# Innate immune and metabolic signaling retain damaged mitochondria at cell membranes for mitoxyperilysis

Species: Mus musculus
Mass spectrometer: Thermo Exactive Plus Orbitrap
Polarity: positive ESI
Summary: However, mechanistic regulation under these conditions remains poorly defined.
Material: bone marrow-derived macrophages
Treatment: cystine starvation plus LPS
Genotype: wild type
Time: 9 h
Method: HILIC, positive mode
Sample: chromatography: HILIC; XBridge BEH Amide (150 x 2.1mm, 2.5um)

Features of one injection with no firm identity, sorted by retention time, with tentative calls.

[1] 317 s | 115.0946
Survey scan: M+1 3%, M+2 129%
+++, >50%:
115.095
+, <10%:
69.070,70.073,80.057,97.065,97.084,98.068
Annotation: Best ion formula, uncertain: C6H12NO+. The selected precursor is its M+1 isotope peak.

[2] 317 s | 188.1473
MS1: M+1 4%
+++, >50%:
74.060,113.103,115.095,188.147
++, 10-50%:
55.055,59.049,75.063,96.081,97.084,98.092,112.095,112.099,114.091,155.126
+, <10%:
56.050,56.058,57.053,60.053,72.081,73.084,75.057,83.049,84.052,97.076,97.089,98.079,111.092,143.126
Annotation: The ion is C9H19N2O2+. The selected precursor is its M+1 isotope peak.

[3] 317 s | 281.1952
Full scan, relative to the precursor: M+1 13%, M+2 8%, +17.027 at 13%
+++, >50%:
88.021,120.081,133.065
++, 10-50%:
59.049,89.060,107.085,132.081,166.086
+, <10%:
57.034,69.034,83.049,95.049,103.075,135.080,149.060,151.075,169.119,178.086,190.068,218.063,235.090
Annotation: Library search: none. Formula: undetermined. Fragments with one fitting formula: 135.080 C9H11O+, 132.081 C9H10N+, 120.081 C8H10N+, 107.085 C8H11+, 103.075 C5H11O2+, 89.060 C4H9O2+, 83.049 C5H7O+, 69.034 C4H5O+, 59.049 C3H7O+. Often a marker: 120.081 (phenylalanine immonium); isomers are possible.

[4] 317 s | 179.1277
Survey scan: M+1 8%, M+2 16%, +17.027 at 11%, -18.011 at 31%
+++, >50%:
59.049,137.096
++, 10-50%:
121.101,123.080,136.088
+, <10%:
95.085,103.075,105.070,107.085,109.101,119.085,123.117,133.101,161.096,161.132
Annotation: Ion C8H19O4+, likely [M+H]+ of C8H18O4; structure open.

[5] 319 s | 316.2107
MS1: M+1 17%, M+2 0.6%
+++, >50%:
216.123 [C10H18NO4+ (C6H12O lost)]
++, 10-50%:
159.065 [C7H11O4+ (C9H19NO lost)],176.092 [C7H14NO4+ (C9H16O lost)],316.211 [C16H30NO5+ (precursor)]
+, <10%:
57.070,84.081,85.065 [C5H9O+],102.091 [C5H12NO+],115.039 [C5H7O3+],123.117 [C9H15+ (C7H15NO5 lost)],144.065
Annotation: [M+H]+ of C16H29NO5; best candidate, uncertain: COC(=O)CCC(=O)OCCN1C(C)(C)CC(O)CC1(C)C.
Chance of each structure for C16H29NO5 [M+H]+: COC(=O)CCC(=O)OCCN1C(C)(C)CC(O)CC1(C)C (0.66); C=C(CC(=O)OC)OOCCN1C(C)(C)CC(O)CC1(C)C (0.06); COC(=O)CCC(=O)OCCN1C(C)(C)CCC(O)C1(C)C (0.03); none of these (0.25)

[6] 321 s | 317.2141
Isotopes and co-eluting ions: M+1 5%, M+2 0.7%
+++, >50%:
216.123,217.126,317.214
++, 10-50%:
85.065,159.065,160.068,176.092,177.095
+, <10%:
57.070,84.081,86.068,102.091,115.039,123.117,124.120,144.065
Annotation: The ion is C16H30NO5+. The selected precursor is its M+1 isotope peak.

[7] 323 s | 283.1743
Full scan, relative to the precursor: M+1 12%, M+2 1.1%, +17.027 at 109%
+++, >50%:
89.060 [C4H9O2+ (C8H18O5 lost)]
++, 10-50%:
133.086 [C6H13O3+ (C6H14O4 lost)]
Annotation: Likely Hexaethylene glycol, OCCOCCOCCOCCOCCOCCO or a close isomer (C12H26O7, [M+H]+).
Chance of each structure for C12H26O7 [M+H]+: Hexaethylene glycol, OCCOCCOCCOCCOCCOCCO (0.42); none of these (0.58)

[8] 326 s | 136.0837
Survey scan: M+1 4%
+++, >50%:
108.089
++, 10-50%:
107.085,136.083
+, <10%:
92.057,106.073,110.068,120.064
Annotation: Best ion formula, uncertain: C9H11O+. The selected precursor is its M+1 isotope peak.

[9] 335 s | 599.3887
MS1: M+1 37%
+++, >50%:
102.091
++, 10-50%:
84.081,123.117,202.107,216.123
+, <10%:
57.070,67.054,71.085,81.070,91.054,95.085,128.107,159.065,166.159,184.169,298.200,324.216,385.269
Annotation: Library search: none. Tentative formulas, best first: C31H55N2O9+ (100% of fragment height). If C31H55N2O9+: assigned ions: 385.269 C20H37N2O5+, 298.200 C16H28NO4+, 216.123 C10H18NO4+, 202.107 C9H16NO4+, 128.107 C7H14NO+, 123.117 C9H15+, 102.091 C5H12NO+, 95.085 C7H11+, 84.081 C5H10N+, 81.070 C6H9+, 71.085 C5H11+, 57.070 C4H9+.

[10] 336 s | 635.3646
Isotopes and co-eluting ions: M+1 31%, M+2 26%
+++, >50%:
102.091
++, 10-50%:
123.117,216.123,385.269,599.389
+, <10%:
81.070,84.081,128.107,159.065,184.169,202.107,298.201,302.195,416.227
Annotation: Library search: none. Tentative formulas, best first: C35H52N2NaO7+ (93% of fragment height). Losses from the precursor: HCl to 599.389. Fragments with one fitting formula: 128.107 C7H14NO+, 123.117 C9H15+, 102.091 C5H12NO+, 84.081 C5H10N+.

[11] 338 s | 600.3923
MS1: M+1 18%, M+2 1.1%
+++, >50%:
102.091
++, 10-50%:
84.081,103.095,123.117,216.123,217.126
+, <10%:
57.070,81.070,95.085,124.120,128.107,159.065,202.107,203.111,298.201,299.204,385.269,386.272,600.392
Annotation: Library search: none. Tentative formulas, best first: C32H60NO5P2+ (85% of fragment height). Fragments with one fitting formula: 128.107 C7H14NO+, 123.117 C9H15+, 102.091 C5H12NO+, 84.081 C5H10N+, 81.070 C6H9+.

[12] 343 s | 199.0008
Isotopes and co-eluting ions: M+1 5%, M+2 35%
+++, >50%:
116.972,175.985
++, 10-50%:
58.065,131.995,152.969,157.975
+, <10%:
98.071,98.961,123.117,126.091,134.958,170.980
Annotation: Likely inorganic or metal-containing ion.

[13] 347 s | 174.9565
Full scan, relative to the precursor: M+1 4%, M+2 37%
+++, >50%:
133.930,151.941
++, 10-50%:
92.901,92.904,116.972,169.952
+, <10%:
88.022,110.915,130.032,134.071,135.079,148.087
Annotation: Likely inorganic or metal-containing ion.

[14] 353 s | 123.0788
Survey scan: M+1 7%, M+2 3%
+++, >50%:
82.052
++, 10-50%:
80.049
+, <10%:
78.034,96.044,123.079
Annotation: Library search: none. Formula: undetermined. Fragments with one fitting formula: 80.049 C5H6N+.

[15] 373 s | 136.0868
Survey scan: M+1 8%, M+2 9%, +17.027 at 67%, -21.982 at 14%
+++, >50%:
136.087 [C7H10N3+ (precursor)]
++, 10-50%:
54.034 [C3H4N+ (C4H6N2 lost)],68.049 [C4H6N+ (C3H4N2 lost)],94.048,94.052 [C5H6N2+•],95.056,95.060 [C5H7N2+ (C2H3N lost)],96.068,109.076 [C6H9N2+ (HCN lost)]
+, <10%:
68.013,68.037,69.040,82.065 [C5H8N+ (C2H2N2 lost)],83.060 [C4H7N2+ (C3H3N lost)],91.054,93.045 [C5H5N2+ (C2H5N lost)],95.050,107.060,108.055 [C5H6N3+ (C2H4 lost)],108.089,119.060 [C7H7N2+ (NH3 lost)]
Annotation: The ion is C7H10N3+.

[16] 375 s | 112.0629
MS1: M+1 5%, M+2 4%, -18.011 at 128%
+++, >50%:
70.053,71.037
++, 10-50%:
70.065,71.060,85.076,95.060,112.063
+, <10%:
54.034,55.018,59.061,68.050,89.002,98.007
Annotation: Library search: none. Formula: undetermined. Losses from the precursor: C2H2O to 70.053. Fragments with one fitting formula: 95.060 C5H7N2+, 71.060 C3H7N2+, 70.065 C4H8N+, 68.050 C4H6N+.

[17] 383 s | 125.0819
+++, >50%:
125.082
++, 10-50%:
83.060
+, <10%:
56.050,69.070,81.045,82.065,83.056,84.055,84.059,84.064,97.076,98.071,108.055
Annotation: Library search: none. Tentative formulas, best first: C5H9N4+ (75% of fragment height). Top candidate: [M+H]+ of C5H8N4. If C5H9N4+: peaks explained: 108.055 C5H6N3+, 98.071 C4H8N3+, 84.055 C3H6N3+, 83.060 C4H7N2+, 81.045 C4H5N2+, 56.050 C3H6N+. The spectrum may be mixed.

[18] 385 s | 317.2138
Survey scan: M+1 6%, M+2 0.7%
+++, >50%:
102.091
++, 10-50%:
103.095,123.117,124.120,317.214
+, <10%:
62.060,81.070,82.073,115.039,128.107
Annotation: Ion C16H30NO5+, likely [M+H]+ of C16H29NO5; structure open. The selected precursor is its M+1 isotope peak.

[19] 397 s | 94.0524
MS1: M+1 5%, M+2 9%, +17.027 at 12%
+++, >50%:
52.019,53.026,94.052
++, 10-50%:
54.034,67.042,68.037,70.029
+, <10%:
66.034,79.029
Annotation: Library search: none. Formula: undetermined. Losses from the precursor: HCN to 67.042. Fragments with one fitting formula: 79.029 C4H3N2+, 66.034 C4H4N+, 54.034 C3H4N+, 52.019 C3H2N+.
